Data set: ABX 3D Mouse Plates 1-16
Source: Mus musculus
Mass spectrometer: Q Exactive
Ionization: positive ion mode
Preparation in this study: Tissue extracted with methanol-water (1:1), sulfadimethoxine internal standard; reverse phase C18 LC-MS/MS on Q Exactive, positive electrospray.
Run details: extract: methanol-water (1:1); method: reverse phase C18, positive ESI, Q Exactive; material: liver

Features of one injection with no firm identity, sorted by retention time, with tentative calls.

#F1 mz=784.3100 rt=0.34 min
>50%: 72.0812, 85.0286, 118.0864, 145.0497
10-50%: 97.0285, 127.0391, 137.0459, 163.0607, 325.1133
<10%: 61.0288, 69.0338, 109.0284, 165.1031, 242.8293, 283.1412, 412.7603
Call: Small ions: 163.0607 C6H11O5+, 145.0497 C6H9O4+, 137.0459 C5H5N4O+, 127.0391 C6H7O3+, 118.0864 C5H12NO2+, 109.0284 C6H5O2+, 97.0285 C5H5O2+, 85.0286 C4H5O2+, 72.0812 C4H10N+, 69.0338 C4H5O+. Commonly read as 163.0607 (hexose oxonium), though other structures fit. No confident formula. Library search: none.

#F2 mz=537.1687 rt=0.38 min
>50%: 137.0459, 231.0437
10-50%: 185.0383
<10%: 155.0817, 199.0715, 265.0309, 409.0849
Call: [2M+H]+ of C10H12N4O5, probably Inosine, O=c1nc[nH]c2c1ncn2C1OC(CO)C(O)C1O. This ion alone may not settle the call.
Peaks: 137.0459 C5H5N4O+; 155.0817 C7H11N2O2+; 199.0715 C8H11N2O4+; 409.0849 C13H13N8O8+

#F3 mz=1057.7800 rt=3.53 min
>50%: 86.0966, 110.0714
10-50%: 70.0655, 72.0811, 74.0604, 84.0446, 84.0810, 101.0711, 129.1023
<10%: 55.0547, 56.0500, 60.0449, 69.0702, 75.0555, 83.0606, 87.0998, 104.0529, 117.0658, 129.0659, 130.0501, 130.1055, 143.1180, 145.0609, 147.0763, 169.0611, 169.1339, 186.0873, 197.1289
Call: Small ions: 169.1339 C9H17N2O+, 145.0609 C5H9N2O3+, 143.1180 C7H15N2O+, 130.0501 C5H8NO3+, 129.1023 C6H13N2O+, 129.0659 C5H9N2O2+, 110.0714 C5H8N3+, 101.0711 C4H9N2O+, 86.0966 C5H12N+, 84.0810 C5H10N+, 84.0446 C4H6NO+, 75.0555 C2H7N2O+, 74.0604 C3H8NO+, 72.0811 C4H10N+, 70.0655 C4H8N+, 69.0702 C5H9+, 60.0449 C2H6NO+, 56.0500 C3H6N+, 55.0547 C4H7+. Commonly read as 110.0714 (histidine immonium), 86.0966 (leucine or isoleucine immonium), 84.0810 (lysine or pipecolate immonium), though other structures fit. No confident formula. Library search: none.

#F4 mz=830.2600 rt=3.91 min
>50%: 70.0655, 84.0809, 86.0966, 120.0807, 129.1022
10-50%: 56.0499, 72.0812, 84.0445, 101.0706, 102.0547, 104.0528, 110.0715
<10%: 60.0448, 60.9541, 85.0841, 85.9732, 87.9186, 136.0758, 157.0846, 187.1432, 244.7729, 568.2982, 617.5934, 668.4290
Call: Small ions: 136.0758 C8H10NO+, 129.1022 C6H13N2O+, 120.0807 C8H10N+, 110.0715 C5H8N3+, 102.0547 C4H8NO2+, 101.0706 C4H9N2O+, 86.0966 C5H12N+, 84.0809 C5H10N+, 84.0445 C4H6NO+, 72.0812 C4H10N+, 70.0655 C4H8N+, 60.0448 C2H6NO+, 56.0499 C3H6N+. Commonly read as 120.0807 (phenylalanine immonium), 110.0715 (histidine immonium), 86.0966 (leucine or isoleucine immonium), though other structures fit. No confident formula. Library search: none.

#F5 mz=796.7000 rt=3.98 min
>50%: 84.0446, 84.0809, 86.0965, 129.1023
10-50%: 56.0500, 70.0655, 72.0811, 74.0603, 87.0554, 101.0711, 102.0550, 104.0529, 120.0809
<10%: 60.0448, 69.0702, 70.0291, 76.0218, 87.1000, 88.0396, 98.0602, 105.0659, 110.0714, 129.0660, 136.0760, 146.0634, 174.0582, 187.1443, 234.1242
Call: Small ions: 136.0760 C8H10NO+, 129.1023 C6H13N2O+, 120.0809 C8H10N+, 110.0714 C5H8N3+, 102.0550 C4H8NO2+, 101.0711 C4H9N2O+, 88.0396 C3H6NO2+, 87.0554 C3H7N2O+, 86.0965 C5H12N+, 84.0809 C5H10N+, 84.0446 C4H6NO+, 74.0603 C3H8NO+, 72.0811 C4H10N+, 70.0655 C4H8N+, 69.0702 C5H9+, 60.0448 C2H6NO+, 56.0500 C3H6N+. Commonly read as 120.0809 (phenylalanine immonium), 86.0965 (leucine or isoleucine immonium), 84.0809 (lysine or pipecolate immonium), though other structures fit. No confident formula. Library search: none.

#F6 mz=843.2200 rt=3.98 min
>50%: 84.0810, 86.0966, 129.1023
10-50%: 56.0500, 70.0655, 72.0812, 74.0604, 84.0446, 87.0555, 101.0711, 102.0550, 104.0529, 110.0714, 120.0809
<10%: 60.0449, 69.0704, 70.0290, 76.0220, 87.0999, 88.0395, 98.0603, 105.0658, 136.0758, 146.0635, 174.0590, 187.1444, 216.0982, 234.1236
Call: Small ions: 136.0758 C8H10NO+, 129.1023 C6H13N2O+, 120.0809 C8H10N+, 110.0714 C5H8N3+, 105.0658 C3H9N2O2+, 102.0550 C4H8NO2+, 101.0711 C4H9N2O+, 87.0555 C3H7N2O+, 86.0966 C5H12N+, 84.0810 C5H10N+, 84.0446 C4H6NO+, 74.0604 C3H8NO+, 72.0812 C4H10N+, 70.0655 C4H8N+, 69.0704 C5H9+, 60.0449 C2H6NO+, 56.0500 C3H6N+. Commonly read as 120.0809 (phenylalanine immonium), 86.0966 (leucine or isoleucine immonium), 84.0810 (lysine or pipecolate immonium), though other structures fit. No confident formula. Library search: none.

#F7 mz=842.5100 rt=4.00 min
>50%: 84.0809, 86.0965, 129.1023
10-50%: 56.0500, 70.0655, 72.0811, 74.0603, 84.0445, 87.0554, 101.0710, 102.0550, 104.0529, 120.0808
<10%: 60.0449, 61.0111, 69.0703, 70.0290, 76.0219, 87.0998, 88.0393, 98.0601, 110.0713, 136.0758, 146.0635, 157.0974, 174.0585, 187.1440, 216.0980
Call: Small ions: 136.0758 C8H10NO+, 129.1023 C6H13N2O+, 120.0808 C8H10N+, 110.0713 C5H8N3+, 102.0550 C4H8NO2+, 101.0710 C4H9N2O+, 98.0601 C5H8NO+, 88.0393 C3H6NO2+, 87.0554 C3H7N2O+, 86.0965 C5H12N+, 84.0809 C5H10N+, 84.0445 C4H6NO+, 74.0603 C3H8NO+, 72.0811 C4H10N+, 70.0655 C4H8N+, 69.0703 C5H9+, 60.0449 C2H6NO+, 56.0500 C3H6N+. Commonly read as 120.0808 (phenylalanine immonium), 86.0965 (leucine or isoleucine immonium), 84.0809 (lysine or pipecolate immonium), though other structures fit. No confident formula. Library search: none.

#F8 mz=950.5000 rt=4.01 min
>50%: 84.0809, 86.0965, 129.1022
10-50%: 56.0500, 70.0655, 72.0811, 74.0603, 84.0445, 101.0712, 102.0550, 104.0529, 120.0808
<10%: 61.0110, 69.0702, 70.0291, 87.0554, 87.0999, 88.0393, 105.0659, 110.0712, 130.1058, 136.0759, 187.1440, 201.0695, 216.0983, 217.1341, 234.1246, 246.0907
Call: Small ions: 136.0759 C8H10NO+, 129.1022 C6H13N2O+, 120.0808 C8H10N+, 110.0712 C5H8N3+, 102.0550 C4H8NO2+, 101.0712 C4H9N2O+, 87.0554 C3H7N2O+, 86.0965 C5H12N+, 84.0809 C5H10N+, 84.0445 C4H6NO+, 74.0603 C3H8NO+, 72.0811 C4H10N+, 70.0655 C4H8N+, 69.0702 C5H9+, 56.0500 C3H6N+. Commonly read as 120.0808 (phenylalanine immonium), 86.0965 (leucine or isoleucine immonium), 84.0809 (lysine or pipecolate immonium), though other structures fit. No confident formula. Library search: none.

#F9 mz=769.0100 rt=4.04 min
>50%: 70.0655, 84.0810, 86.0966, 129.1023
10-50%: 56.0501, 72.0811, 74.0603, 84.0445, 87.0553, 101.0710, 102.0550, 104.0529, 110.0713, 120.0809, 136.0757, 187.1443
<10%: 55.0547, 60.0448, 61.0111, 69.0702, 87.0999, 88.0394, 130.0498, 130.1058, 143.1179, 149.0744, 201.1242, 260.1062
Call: Small ions: 136.0757 C8H10NO+, 129.1023 C6H13N2O+, 120.0809 C8H10N+, 110.0713 C5H8N3+, 102.0550 C4H8NO2+, 101.0710 C4H9N2O+, 88.0394 C3H6NO2+, 87.0553 C3H7N2O+, 86.0966 C5H12N+, 84.0810 C5H10N+, 84.0445 C4H6NO+, 74.0603 C3H8NO+, 72.0811 C4H10N+, 70.0655 C4H8N+, 69.0702 C5H9+, 60.0448 C2H6NO+, 56.0501 C3H6N+. Commonly read as 120.0809 (phenylalanine immonium), 86.0966 (leucine or isoleucine immonium), 84.0810 (lysine or pipecolate immonium), though other structures fit. No confident formula. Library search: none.

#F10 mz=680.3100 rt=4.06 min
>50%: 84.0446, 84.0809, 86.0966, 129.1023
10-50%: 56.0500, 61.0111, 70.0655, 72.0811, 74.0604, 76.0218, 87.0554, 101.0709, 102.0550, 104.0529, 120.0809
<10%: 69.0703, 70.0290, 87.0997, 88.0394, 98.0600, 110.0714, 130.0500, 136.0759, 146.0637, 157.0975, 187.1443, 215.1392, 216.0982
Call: Small ions: 157.0975 C7H13N2O2+, 136.0759 C8H10NO+, 129.1023 C6H13N2O+, 120.0809 C8H10N+, 110.0714 C5H8N3+, 102.0550 C4H8NO2+, 101.0709 C4H9N2O+, 88.0394 C3H6NO2+, 87.0554 C3H7N2O+, 86.0966 C5H12N+, 84.0809 C5H10N+, 84.0446 C4H6NO+, 74.0604 C3H8NO+, 72.0811 C4H10N+, 70.0655 C4H8N+, 69.0703 C5H9+, 56.0500 C3H6N+. Commonly read as 120.0809 (phenylalanine immonium), 86.0966 (leucine or isoleucine immonium), 84.0809 (lysine or pipecolate immonium), though other structures fit. No confident formula. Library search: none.

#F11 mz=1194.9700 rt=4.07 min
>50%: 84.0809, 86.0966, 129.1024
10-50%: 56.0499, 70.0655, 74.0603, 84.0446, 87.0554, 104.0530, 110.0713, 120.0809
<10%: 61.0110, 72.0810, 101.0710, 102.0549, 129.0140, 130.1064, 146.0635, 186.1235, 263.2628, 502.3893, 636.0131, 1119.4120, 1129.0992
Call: Small ions: 129.1024 C6H13N2O+, 120.0809 C8H10N+, 110.0713 C5H8N3+, 102.0549 C4H8NO2+, 101.0710 C4H9N2O+, 87.0554 C3H7N2O+, 86.0966 C5H12N+, 84.0809 C5H10N+, 84.0446 C4H6NO+, 74.0603 C3H8NO+, 72.0810 C4H10N+, 70.0655 C4H8N+, 56.0499 C3H6N+. Commonly read as 120.0809 (phenylalanine immonium), 86.0966 (leucine or isoleucine immonium), 84.0809 (lysine or pipecolate immonium), though other structures fit. No confident formula. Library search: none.

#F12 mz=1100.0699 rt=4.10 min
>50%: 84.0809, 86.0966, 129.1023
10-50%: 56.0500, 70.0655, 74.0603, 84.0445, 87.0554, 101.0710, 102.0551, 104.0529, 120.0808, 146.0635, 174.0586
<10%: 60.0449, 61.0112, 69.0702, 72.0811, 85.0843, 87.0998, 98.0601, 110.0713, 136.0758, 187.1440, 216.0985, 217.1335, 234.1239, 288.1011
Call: Small ions: 136.0758 C8H10NO+, 129.1023 C6H13N2O+, 120.0808 C8H10N+, 110.0713 C5H8N3+, 102.0551 C4H8NO2+, 101.0710 C4H9N2O+, 98.0601 C5H8NO+, 87.0554 C3H7N2O+, 86.0966 C5H12N+, 84.0809 C5H10N+, 84.0445 C4H6NO+, 74.0603 C3H8NO+, 72.0811 C4H10N+, 70.0655 C4H8N+, 69.0702 C5H9+, 56.0500 C3H6N+. Commonly read as 120.0808 (phenylalanine immonium), 86.0966 (leucine or isoleucine immonium), 84.0809 (lysine or pipecolate immonium), though other structures fit. No confident formula. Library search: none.

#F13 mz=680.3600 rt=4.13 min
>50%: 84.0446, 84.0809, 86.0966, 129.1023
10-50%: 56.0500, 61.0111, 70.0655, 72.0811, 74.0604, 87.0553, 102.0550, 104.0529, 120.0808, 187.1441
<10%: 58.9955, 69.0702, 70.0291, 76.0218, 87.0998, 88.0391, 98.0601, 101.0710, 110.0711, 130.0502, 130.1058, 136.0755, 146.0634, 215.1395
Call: Small ions: 136.0755 C8H10NO+, 130.0502 C5H8NO3+, 129.1023 C6H13N2O+, 120.0808 C8H10N+, 110.0711 C5H8N3+, 102.0550 C4H8NO2+, 101.0710 C4H9N2O+, 88.0391 C3H6NO2+, 87.0553 C3H7N2O+, 86.0966 C5H12N+, 84.0809 C5H10N+, 84.0446 C4H6NO+, 74.0604 C3H8NO+, 72.0811 C4H10N+, 70.0655 C4H8N+, 70.0291 C3H4NO+, 69.0702 C5H9+, 56.0500 C3H6N+. Commonly read as 120.0808 (phenylalanine immonium), 86.0966 (leucine or isoleucine immonium), 84.0809 (lysine or pipecolate immonium), though other structures fit. No confident formula. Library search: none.

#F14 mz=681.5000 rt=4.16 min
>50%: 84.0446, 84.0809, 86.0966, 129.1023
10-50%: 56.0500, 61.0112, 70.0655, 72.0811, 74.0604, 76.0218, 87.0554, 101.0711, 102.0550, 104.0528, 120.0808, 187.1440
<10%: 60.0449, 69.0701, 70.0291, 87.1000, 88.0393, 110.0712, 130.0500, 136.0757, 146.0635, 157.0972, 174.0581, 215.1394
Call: Small ions: 136.0757 C8H10NO+, 129.1023 C6H13N2O+, 120.0808 C8H10N+, 110.0712 C5H8N3+, 102.0550 C4H8NO2+, 101.0711 C4H9N2O+, 88.0393 C3H6NO2+, 87.0554 C3H7N2O+, 86.0966 C5H12N+, 84.0809 C5H10N+, 84.0446 C4H6NO+, 74.0604 C3H8NO+, 72.0811 C4H10N+, 70.0655 C4H8N+, 69.0701 C5H9+, 60.0449 C2H6NO+, 56.0500 C3H6N+. Commonly read as 120.0808 (phenylalanine immonium), 86.0966 (leucine or isoleucine immonium), 84.0809 (lysine or pipecolate immonium), though other structures fit. No confident formula. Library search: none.

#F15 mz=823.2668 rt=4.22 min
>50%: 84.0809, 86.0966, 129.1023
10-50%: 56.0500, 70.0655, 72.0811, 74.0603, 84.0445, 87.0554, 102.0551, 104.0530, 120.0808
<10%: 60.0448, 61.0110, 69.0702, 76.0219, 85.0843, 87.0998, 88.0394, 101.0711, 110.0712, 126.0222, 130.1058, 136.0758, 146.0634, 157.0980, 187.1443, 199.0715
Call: Small ions: 129.1023 C6H13N2O+, 120.0808 C8H10N+, 110.0712 C5H8N3+, 102.0551 C4H8NO2+, 101.0711 C4H9N2O+, 88.0394 C3H6NO2+, 87.0554 C3H7N2O+, 86.0966 C5H12N+, 84.0809 C5H10N+, 84.0445 C4H6NO+, 74.0603 C3H8NO+, 72.0811 C4H10N+, 70.0655 C4H8N+, 69.0702 C5H9+, 60.0448 C2H6NO+, 56.0500 C3H6N+. Commonly read as 120.0808 (phenylalanine immonium), 86.0966 (leucine or isoleucine immonium), 84.0809 (lysine or pipecolate immonium), though other structures fit. No confident formula. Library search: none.

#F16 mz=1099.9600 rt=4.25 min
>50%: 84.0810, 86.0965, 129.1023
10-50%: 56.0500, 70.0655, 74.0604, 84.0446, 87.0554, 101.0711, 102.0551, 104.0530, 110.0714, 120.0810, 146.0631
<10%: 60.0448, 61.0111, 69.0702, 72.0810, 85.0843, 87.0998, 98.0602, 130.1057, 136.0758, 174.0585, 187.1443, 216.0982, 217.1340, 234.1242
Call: Small ions: 136.0758 C8H10NO+, 129.1023 C6H13N2O+, 120.0810 C8H10N+, 110.0714 C5H8N3+, 102.0551 C4H8NO2+, 101.0711 C4H9N2O+, 98.0602 C5H8NO+, 87.0554 C3H7N2O+, 86.0965 C5H12N+, 84.0810 C5H10N+, 84.0446 C4H6NO+, 74.0604 C3H8NO+, 72.0810 C4H10N+, 70.0655 C4H8N+, 69.0702 C5H9+, 60.0448 C2H6NO+, 56.0500 C3H6N+. Commonly read as 120.0810 (phenylalanine immonium), 86.0965 (leucine or isoleucine immonium), 84.0810 (lysine or pipecolate immonium), though other structures fit. No confident formula. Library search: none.

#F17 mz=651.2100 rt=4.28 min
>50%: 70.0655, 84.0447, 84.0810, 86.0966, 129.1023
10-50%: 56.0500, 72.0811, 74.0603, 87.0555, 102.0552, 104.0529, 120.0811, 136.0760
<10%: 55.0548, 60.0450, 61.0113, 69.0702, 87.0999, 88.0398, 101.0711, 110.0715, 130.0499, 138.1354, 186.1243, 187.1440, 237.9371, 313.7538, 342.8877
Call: Small ions: 136.0760 C8H10NO+, 129.1023 C6H13N2O+, 120.0811 C8H10N+, 110.0715 C5H8N3+, 102.0552 C4H8NO2+, 101.0711 C4H9N2O+, 88.0398 C3H6NO2+, 87.0555 C3H7N2O+, 86.0966 C5H12N+, 84.0810 C5H10N+, 84.0447 C4H6NO+, 74.0603 C3H8NO+, 72.0811 C4H10N+, 70.0655 C4H8N+, 56.0500 C3H6N+, 55.0548 C4H7+. Commonly read as 136.0760 (tyrosine immonium), 120.0811 (phenylalanine immonium), 86.0966 (leucine or isoleucine immonium), though other structures fit. No confident formula. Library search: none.

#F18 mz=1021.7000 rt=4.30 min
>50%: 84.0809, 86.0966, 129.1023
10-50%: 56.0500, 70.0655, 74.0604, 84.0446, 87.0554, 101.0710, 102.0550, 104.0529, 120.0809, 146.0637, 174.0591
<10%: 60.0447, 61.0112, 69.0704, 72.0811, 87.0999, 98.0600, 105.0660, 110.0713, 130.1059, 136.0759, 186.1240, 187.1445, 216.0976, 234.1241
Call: Small ions: 136.0759 C8H10NO+, 129.1023 C6H13N2O+, 120.0809 C8H10N+, 110.0713 C5H8N3+, 105.0660 C3H9N2O2+, 102.0550 C4H8NO2+, 101.0710 C4H9N2O+, 98.0600 C5H8NO+, 87.0554 C3H7N2O+, 86.0966 C5H12N+, 84.0809 C5H10N+, 84.0446 C4H6NO+, 74.0604 C3H8NO+, 72.0811 C4H10N+, 70.0655 C4H8N+, 69.0704 C5H9+, 60.0447 C2H6NO+, 56.0500 C3H6N+. Commonly read as 120.0809 (phenylalanine immonium), 86.0966 (leucine or isoleucine immonium), 84.0809 (lysine or pipecolate immonium), though other structures fit. No confident formula. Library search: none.

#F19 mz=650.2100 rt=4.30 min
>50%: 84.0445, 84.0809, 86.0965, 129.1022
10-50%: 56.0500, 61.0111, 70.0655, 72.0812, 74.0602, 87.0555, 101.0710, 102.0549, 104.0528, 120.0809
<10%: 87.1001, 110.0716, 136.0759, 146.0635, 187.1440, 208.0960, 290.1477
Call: Small ions: 136.0759 C8H10NO+, 129.1022 C6H13N2O+, 120.0809 C8H10N+, 102.0549 C4H8NO2+, 101.0710 C4H9N2O+, 87.0555 C3H7N2O+, 86.0965 C5H12N+, 84.0809 C5H10N+, 84.0445 C4H6NO+, 74.0602 C3H8NO+, 72.0812 C4H10N+, 70.0655 C4H8N+, 56.0500 C3H6N+. Commonly read as 120.0809 (phenylalanine immonium), 86.0965 (leucine or isoleucine immonium), 84.0809 (lysine or pipecolate immonium), though other structures fit. No confident formula. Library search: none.
